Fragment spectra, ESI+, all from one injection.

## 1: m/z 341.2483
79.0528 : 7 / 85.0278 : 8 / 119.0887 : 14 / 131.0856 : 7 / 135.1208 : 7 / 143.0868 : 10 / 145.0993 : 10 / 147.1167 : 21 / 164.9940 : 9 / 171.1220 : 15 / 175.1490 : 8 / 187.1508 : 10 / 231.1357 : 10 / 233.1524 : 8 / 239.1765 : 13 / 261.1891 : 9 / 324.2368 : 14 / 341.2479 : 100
Ion formula probably C23H33O2+. Elutes at 381 s.

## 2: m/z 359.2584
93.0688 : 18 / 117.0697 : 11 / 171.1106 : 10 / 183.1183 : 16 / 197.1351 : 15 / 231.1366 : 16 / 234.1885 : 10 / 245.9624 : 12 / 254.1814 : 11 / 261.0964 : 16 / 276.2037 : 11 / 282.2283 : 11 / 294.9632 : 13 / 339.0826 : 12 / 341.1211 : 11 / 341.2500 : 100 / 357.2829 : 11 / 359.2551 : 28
Composition C23H35O3+; not identified further. A better scan would help confirm this. Elutes at 383 s.

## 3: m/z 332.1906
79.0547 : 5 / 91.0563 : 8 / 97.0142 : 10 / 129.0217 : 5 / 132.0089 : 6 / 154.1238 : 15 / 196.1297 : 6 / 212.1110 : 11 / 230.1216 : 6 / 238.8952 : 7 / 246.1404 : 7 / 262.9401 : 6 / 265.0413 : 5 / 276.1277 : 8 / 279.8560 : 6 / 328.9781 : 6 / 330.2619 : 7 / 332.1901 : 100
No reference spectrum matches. Formula: undetermined. Precursor loses C4H8 to 276.1277. Elutes at 379 s.

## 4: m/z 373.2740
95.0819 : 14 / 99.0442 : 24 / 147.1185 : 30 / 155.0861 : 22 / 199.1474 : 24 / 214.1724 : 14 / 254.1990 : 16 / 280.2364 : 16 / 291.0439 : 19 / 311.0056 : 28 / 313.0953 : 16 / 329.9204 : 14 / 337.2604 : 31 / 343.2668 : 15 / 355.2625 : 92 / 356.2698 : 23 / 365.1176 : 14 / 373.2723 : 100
Ion formula probably C24H37O3+. Elutes at 378 s.

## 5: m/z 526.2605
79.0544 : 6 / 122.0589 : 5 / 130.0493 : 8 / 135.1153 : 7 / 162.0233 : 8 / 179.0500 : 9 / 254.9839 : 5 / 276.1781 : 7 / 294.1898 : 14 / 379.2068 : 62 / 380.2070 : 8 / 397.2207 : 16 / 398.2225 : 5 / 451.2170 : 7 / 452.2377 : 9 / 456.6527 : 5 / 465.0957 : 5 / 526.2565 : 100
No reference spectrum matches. Formula: undetermined. Elutes at 386 s.

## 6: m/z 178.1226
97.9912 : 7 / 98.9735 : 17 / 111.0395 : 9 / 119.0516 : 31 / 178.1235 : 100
Ion formula probably C11H16NO+. Elutes at 378 s.

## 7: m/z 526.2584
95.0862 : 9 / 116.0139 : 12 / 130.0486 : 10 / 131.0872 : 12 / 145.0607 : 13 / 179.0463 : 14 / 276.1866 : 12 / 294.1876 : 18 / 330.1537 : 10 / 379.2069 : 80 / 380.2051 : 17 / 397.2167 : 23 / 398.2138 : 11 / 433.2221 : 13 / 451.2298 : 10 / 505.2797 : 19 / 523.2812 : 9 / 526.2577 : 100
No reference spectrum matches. Formula: undetermined. Precursor loses C5H7NO3 to 397.2167. Elutes at 387 s.

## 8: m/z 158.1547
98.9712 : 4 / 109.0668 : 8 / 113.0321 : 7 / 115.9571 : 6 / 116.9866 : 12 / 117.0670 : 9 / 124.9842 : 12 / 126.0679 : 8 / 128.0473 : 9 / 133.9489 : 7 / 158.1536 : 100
Ion formula probably C9H20NO+. A better scan would help confirm this. Elutes at 379 s.

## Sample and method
Source: Mus musculus
Mass spectrometer: maXis
Sample metadata: health: autism spectrum disorder model
Dataset: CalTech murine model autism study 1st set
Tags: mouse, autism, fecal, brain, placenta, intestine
